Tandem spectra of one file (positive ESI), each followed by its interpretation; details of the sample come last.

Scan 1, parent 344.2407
MAJOR, > 40 %: 72.0810 [C4H10N+] / 86.0965 [C5H12N+] / 185.1647
MODERATE, 10–40 %: 60.0448 [C2H6NO+] / 123.0804 [C8H11O+] / 158.1175 [C8H16NO2+ (C10H18O3 lost)] / 213.1597 / 258.1696 [C13H24NO4+ (C5H10O lost)] / 326.2323 [C18H32NO4+ (H2O lost)] / 344.2444 [C18H34NO5+ (precursor)]
MINOR, ≤ 10 %: 89.0597 / 95.0856 [C7H11+] / 101.0709 / 102.0913 / 132.1018 / 133.0859 / 137.0960 [C9H13O+] / 142.1226 [C8H16NO+] / 172.1332 / 184.1332 [C10H18NO2+ (C8H16O3 lost)] / 186.1684 / 202.1436 [C10H20NO3+ (C8H14O2 lost)] / 222.1489 / 231.1702 / 232.1542 [C11H22NO4+ (C7H12O lost)] / 240.1593 [C13H22NO3+ (C5H12O2 lost)] / 286.2009 / 308.2212 [C18H30NO3+ (2 H2O lost)]
Annotation: Best ion formula, uncertain: C18H34NO5+. This scan alone may not settle the call. RT 128 s.

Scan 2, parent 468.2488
MAJOR, > 40 %: 147.0439 [C9H7O2+] / 177.0545 [C10H9O3+] / 204.1018 [C12H14NO2+] / 234.1122 [C13H16NO3+] / 292.2011 [C16H26N3O2+ (C10H8O3 lost)] / 322.2119 [C17H28N3O3+ (C9H6O2 lost)] / 468.2487 [C26H34N3O5+ (precursor)]
MODERATE, 10–40 %: 72.0809 [C4H10N+] / 145.0283 [C9H5O2+] / 275.1744 [C16H23N2O2+ (C10H11NO3 lost)] / 305.1844 [C17H25N2O3+ (C9H9NO2 lost)]
MINOR, ≤ 10 %: 112.1119 / 155.1178 / 172.1443 / 178.0579 / 203.1177 [C12H15N2O+] / 205.1050 / 218.1179 [C13H16NO2+] / 221.1284 [C12H17N2O2+] / 233.1282 [C13H17N2O2+] / 235.1157 / 248.1277 / 251.1386 [C13H19N2O3+] / 274.1908 [C16H24N3O+ (C10H10O4 lost)] / 293.2038 / 304.2010 [C17H26N3O2+ (C9H8O3 lost)] / 323.2152 / 451.2221 [C26H31N2O5+ (NH3 lost)]
Annotation: Tentatively COc1cc(C=CC(=O)NCCCCN(CCCN)C(=O)C=Cc2ccc(O)cc2)ccc1O or a related isomer (C26H33N3O5, [M+H]+). Likely class: Cinnamic acids and derivatives. RT 129 s.
Candidates for C26H33N3O5 [M+H]+, with the chance of each: COc1cc(C=CC(=O)NCCCCN(CCCN)C(=O)C=Cc2ccc(O)cc2)ccc1O 0.12; COc1cc(C=CC(=O)NCCCCNCCCNC(=O)C=Cc2ccc(O)cc2)ccc1O 0.11; COc1cc(C=CC(=O)N(CCCCN)CCCNC(=O)C=Cc2ccc(O)cc2)ccc1O 0.10; COc1cc(C=CC(=O)NCCCNCCCCNC(=O)C=Cc2ccc(O)cc2)ccc1O 0.05; something else 0.62

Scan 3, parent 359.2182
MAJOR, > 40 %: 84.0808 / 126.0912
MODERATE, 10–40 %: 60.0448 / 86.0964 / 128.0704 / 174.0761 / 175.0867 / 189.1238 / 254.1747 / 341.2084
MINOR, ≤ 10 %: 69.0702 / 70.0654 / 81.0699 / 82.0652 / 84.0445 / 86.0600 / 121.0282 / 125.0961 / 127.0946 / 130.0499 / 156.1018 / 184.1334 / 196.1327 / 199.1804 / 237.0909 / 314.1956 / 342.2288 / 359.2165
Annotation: Losses from the precursor: H2O to 341.2084. Tentative formulas, best first: C17H31N2O6+ (96% of fragment height). Top candidate: [M+H]+ of C17H30N2O6. Assuming C17H31N2O6+: fragment formulas: 341.2084 C17H29N2O5+, 314.1956 C16H28NO5+, 254.1747 C14H24NO3+, 199.1804 C11H23N2O+, 189.1238 C8H17N2O3+, 184.1334 C10H18NO2+, 175.0867 C10H11N2O+, 174.0761 C7H12NO4+, 156.1018 C8H14NO2+, 130.0499 C5H8NO3+, 128.0704 C6H10NO2+, 126.0912 C7H12NO+, 125.0961 C8H13O+, 121.0282 C7H5O2+, 86.0964 C5H12N+, 86.0600 C4H8NO+, 84.0808 C5H10N+, 84.0445 C4H6NO+, 82.0652 C5H8N+, 70.0654 C4H8N+, 69.0702 C5H9+, 60.0448 C2H6NO+. RT 129 s.

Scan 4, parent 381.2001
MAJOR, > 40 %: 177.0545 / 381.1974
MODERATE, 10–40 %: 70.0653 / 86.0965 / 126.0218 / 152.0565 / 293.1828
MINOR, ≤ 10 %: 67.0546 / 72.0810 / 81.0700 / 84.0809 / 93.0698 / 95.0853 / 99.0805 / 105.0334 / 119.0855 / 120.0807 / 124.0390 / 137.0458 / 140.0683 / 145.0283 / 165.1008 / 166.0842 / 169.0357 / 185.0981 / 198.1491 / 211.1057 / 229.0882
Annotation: Low-mass fragments fit 120.0807 C8H10N+, 119.0855 C9H11+, 95.0853 C7H11+, 93.0698 C7H9+, 86.0965 C5H12N+, 84.0809 C5H10N+, 81.0700 C6H9+, 72.0810 C4H10N+, 70.0653 C4H8N+, 67.0546 C5H7+. Often a marker: 120.0807 (phenylalanine immonium), 86.0965 (leucine or isoleucine immonium), 70.0653 (proline immonium); isomers are possible. RT 130 s.

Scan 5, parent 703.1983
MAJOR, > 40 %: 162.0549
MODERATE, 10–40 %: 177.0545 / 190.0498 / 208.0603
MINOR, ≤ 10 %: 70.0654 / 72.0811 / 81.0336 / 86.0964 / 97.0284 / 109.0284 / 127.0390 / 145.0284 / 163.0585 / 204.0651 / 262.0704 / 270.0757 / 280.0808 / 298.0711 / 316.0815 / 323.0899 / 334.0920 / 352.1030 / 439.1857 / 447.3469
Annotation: Low-mass fragments fit 72.0811 C4H10N+. Tentative formulas, best first: C32H35N2O16+ (97% of fragment height). RT 134 s.

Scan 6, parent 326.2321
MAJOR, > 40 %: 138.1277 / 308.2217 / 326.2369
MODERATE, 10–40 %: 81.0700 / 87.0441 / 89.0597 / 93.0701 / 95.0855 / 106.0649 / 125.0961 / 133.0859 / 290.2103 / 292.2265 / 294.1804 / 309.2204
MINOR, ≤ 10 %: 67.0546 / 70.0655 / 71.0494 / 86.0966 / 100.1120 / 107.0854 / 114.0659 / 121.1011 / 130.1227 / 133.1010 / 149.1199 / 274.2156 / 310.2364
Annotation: Losses from the precursor: H2O to 308.2217, 2 H2O to 290.2103. Low-mass fragments fit 138.1277 C9H16N+, 133.1010 C10H13+, 130.1227 C7H16NO+, 121.1011 C9H13+, 114.0659 C4H8N3O+, 107.0854 C8H11+, 106.0649 C7H8N+, 100.1120 C6H14N+, 95.0855 C7H11+, 93.0701 C7H9+, 89.0597 C4H9O2+, 87.0441 C4H7O2+, 86.0966 C5H12N+, 81.0700 C6H9+, 71.0494 C4H7O+, 70.0655 C4H8N+, 67.0546 C5H7+. Often a marker: 89.0597 (polyethylene glycol unit); isomers are possible. RT 135 s.

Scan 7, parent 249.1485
MAJOR, > 40 %: 113.0960 [C7H13O+ (C8H8O2 lost)] / 133.1011 [C10H13+ (C5H8O3 lost)] / 151.1117 [C10H15O+ (C5H6O2 lost)] / 213.1484 / 215.1279 / 249.1473 [C15H21O3+ (precursor)]
MODERATE, 10–40 %: 67.0545 [C5H7+ (C10H14O3 lost)] / 69.0701 [C5H9+ (C10H12O3 lost)] / 71.0858 [C5H11+ (C10H10O3 lost)] / 79.0543 [C6H7+ (C9H14O3 lost)] / 81.0700 [C6H9+ (C9H12O3 lost)] / 85.1012 [C6H13+ (C9H8O3 lost)] / 91.0541 [C7H7+ (C8H14O3 lost)] / 93.0699 [C7H9+ (C8H12O3 lost)] / 95.0855 [C7H11+ (C8H10O3 lost)] / 99.0804 [C6H11O+ (C9H10O2 lost)] / 107.0854 [C8H11+ (C7H10O3 lost)] / 109.1012 [C8H13+ (C7H8O3 lost)] / 135.1167 [C10H15+ (C5H6O3 lost)] / 149.1324 [C11H17+ (C4H4O3 lost)] / 153.1273 [C10H17O+ (C5H4O2 lost)] / 161.0960 [C11H13O+ (C4H8O2 lost)] / 169.1221 [C10H17O2+ (C5H4O lost)] / 177.1270 [C12H17O+ (C3H4O2 lost)] / 179.1066 [C11H15O2+ (C4H6O lost)] / 195.1380 [C12H19O2+ (C3H2O lost)] / 197.1170 [C11H17O3+ (C4H4 lost)]
MINOR, ≤ 10 %: 177.0910 [C11H13O2+ (C4H8O lost)]
Annotation: Ion C15H21O3+, likely [M+H]+ of C15H20O3; structure open. RT 136 s.

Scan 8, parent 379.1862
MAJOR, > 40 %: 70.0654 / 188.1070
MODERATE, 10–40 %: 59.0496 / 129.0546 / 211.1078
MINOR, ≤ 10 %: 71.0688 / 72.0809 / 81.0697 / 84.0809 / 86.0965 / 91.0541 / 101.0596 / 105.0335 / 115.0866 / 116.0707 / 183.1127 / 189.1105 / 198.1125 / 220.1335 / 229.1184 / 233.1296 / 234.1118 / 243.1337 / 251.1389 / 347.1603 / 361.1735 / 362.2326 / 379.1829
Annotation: Tentative formulas, best first: C19H27N2O6+ (95% of fragment height). Top candidate: [M+H]+ of C19H26N2O6. Assuming C19H27N2O6+: assigned ions: 347.1603 C18H23N2O5+, 251.1389 C13H19N2O3+, 229.1184 C10H17N2O4+, 211.1078 C10H15N2O3+, 188.1070 C12H14NO+, 129.0546 C6H9O3+, 115.0866 C5H11N2O+, 105.0335 C7H5O+, 101.0596 C5H9O2+, 84.0809 C5H10N+, 70.0654 C4H8N+, 59.0496 C3H7O+. RT 146 s.

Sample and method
Source given for the study: environmental samples
MS platform: Q Exactive
Preparation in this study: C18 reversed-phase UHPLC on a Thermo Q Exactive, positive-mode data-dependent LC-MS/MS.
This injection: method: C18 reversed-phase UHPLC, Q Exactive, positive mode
Data set: EMP 500 Metabolomics
